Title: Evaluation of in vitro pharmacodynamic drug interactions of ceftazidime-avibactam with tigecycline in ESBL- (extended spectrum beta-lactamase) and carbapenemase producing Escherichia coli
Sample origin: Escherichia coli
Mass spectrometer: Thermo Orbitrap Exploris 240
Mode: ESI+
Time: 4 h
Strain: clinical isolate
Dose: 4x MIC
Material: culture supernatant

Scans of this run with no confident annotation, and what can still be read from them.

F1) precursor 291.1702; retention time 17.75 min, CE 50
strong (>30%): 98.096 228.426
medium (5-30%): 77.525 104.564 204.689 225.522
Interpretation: Composition C16H23N2O3+; not identified further. A better scan would help confirm this. Much of the strong signal is not assigned to this ion. The spectrum may be mixed.

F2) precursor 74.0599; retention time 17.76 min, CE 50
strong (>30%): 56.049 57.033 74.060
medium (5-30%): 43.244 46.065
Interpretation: Ion C3H8NO+, likely [M+H]+ of C3H7NO; structure open.
Assigned peaks: 74.060 precursor; 57.033 C3H5O+ (NH3 lost); 56.049 C3H6N+ (H2O lost); 46.065 C2H8N+ (CO lost)
Possible structures for C3H7NO [M+H]+ (probability): Aminoacetone, CC(=O)CN, p=0.39; Propanamide, CCC(N)=O, p=0.09; 2-aminoprop-2-en-1-ol, C=C(N)CO, p=0.03; none of these, p=0.49

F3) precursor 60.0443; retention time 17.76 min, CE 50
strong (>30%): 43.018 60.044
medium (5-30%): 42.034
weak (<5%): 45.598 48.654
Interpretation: [M+H]+ of C2H5NO, probably Acetamide, CC(N)=O.
Assigned peaks: 60.044 precursor; 43.018 C2H3O+ (NH3 lost); 42.034 C2H4N+ (H2O lost)
Possible structures for C2H5NO [M+H]+ (probability): Acetamide, CC(N)=O, p=0.81; none of these, p=0.19

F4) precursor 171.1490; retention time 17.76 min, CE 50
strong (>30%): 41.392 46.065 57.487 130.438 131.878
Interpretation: Composition C9H19N2O+; not identified further. A better scan would help confirm this. Much of the strong signal is not assigned to this ion.

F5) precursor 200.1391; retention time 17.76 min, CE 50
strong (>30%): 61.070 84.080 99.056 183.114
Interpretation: Ion C9H18N3O2+, likely [M+H]+ of C9H17N3O2; structure open.
Assigned peaks: 99.056 C4H7N2O+ (C5H11NO lost); 84.080 C5H10N+ (C4H8N2O2 lost)
Possible structures for C9H17N3O2 [M+H]+ (probability): 1-(2-aminopropyl)-4-ethylpiperazine-2,3-dione, CCN1CCN(CC(C)N)C(=O)C1=O, p=0.07; 3-(4-aminobutyl)-6-methylpiperazine-2,5-dione, CC1NC(=O)C(CCCCN)NC1=O, p=0.03; none of these, p=0.90

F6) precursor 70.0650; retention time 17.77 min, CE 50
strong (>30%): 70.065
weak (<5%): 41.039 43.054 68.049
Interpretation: Composition C4H8N+; not identified further.
Assigned peaks: 70.065 precursor; 43.054 C3H7+ (HCN lost); 41.039 C3H5+ (CH3N lost)

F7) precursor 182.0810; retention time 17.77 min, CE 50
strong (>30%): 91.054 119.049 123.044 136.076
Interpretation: Tentatively Tyrosine, NC(Cc1ccc(O)cc1)C(=O)O or a related isomer (C9H11NO3, [M+H]+).
Assigned peaks: 136.076 C8H10NO+ (CH2O2 lost); 123.044 C7H7O2+ (C2H5NO lost); 119.049 C8H7O+ (CH5NO2 lost); 91.054 C7H7+ (C2H5NO3 lost)
Possible structures for C9H11NO3 [M+H]+ (probability): Tyrosine, NC(Cc1ccc(O)cc1)C(=O)O, p=0.43; 3-Hydroxyphenylalanine, NC(Cc1cccc(O)c1)C(=O)O, p=0.04; o-Tyrosine, NC(Cc1ccccc1O)C(=O)O, p=0.03; none of these, p=0.50

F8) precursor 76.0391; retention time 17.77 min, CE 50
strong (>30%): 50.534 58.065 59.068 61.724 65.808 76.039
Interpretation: Best ion formula, uncertain: C2H6NO2+. Much of the strong signal is not assigned to this ion.

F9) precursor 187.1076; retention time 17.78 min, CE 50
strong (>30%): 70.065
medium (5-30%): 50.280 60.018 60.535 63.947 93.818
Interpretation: Ion C8H15N2O3+, likely [M+H]+ of C8H14N2O3; structure open. Much of the strong signal is not assigned to this ion.

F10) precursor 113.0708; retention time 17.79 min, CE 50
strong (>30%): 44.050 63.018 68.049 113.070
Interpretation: Ion C5H9N2O+, likely [M+H]+ of C5H8N2O; structure open.
Assigned peaks: 113.070 precursor; 68.049 C4H6N+ (CH3NO lost); 44.050 C2H6N+ (C3H3NO lost)

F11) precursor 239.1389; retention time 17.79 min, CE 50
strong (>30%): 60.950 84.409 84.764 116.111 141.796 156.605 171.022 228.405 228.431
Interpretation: Composition C12H19N2O3+; not identified further. A better scan would help confirm this. Much of the strong signal is not assigned to this ion.

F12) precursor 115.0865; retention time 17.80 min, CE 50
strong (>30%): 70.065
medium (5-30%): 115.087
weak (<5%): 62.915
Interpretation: Composition C5H11N2O+; not identified further. A better scan would help confirm this.
Assigned peaks: 115.087 precursor; 70.065 C4H8N+ (CH3NO lost)
Possible structures (probability): Ornithine, NCCCC(N)C(=O)O as [M+H-H2O]+, p=0.30; prolinamide, NC(=O)C1CCCN1 as [M+H]+, p=0.07; 3-aminopiperidin-2-one, NC1CCCNC1=O as [M+H]+, p=0.04; none of these, p=0.59

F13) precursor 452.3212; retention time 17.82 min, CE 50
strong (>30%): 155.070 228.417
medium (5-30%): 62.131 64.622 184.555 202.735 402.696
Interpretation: Composition C22H46NO8+; not identified further. A better scan would help confirm this. Much of the strong signal is not assigned to this ion.

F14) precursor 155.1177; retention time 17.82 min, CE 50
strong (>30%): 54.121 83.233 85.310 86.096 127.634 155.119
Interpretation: Composition C8H15N2O+; not identified further. A better scan would help confirm this. Much of the strong signal is not assigned to this ion.

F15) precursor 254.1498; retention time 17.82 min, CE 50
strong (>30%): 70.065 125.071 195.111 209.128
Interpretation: Best ion formula, uncertain: C12H20N3O3+.
Assigned peaks: 209.128 C11H17N2O2+ (CH3NO lost); 125.071 C6H9N2O+ (C6H11NO2 lost); 70.065 C4H8N+ (C8H12N2O3 lost)

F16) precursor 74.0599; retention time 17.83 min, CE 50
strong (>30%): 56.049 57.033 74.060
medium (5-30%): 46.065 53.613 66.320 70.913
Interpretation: Ion C3H8NO+, likely [M+H]+ of C3H7NO; structure open.
Assigned peaks: 74.060 precursor; 57.033 C3H5O+ (NH3 lost); 56.049 C3H6N+ (H2O lost); 46.065 C2H8N+ (CO lost)
Possible structures for C3H7NO [M+H]+ (probability): Aminoacetone, CC(=O)CN, p=0.39; Propanamide, CCC(N)=O, p=0.09; 2-aminoprop-2-en-1-ol, C=C(N)CO, p=0.03; none of these, p=0.49

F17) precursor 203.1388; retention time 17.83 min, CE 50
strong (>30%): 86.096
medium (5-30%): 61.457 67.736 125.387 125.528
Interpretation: Ion C9H19N2O3+, likely [M+H]+ of C9H18N2O3; structure open. A better scan would help confirm this.
Assigned peaks: 86.096 C5H12N+ (C4H7NO3 lost)
Possible structures for C9H18N2O3 [M+H]+ (probability): Ala-Leu, CC(C)CC(NC(=O)C(C)N)C(=O)O, p=0.48; Ala-Ile, CCC(C)C(NC(=O)C(C)N)C(=O)O, p=0.09; none of these, p=0.43

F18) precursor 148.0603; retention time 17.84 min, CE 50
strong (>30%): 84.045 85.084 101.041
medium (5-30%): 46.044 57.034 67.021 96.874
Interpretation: Ion C5H10NO4+, likely [M+H]+ of C5H9NO4; structure open. Much of the strong signal is not assigned to this ion. The spectrum may be mixed.

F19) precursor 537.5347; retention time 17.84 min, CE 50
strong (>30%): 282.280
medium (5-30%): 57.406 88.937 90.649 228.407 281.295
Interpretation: Composition C34H69N2O2+; not identified further.
Assigned peaks: 282.280 C18H36NO+; 281.295 C18H37N2+
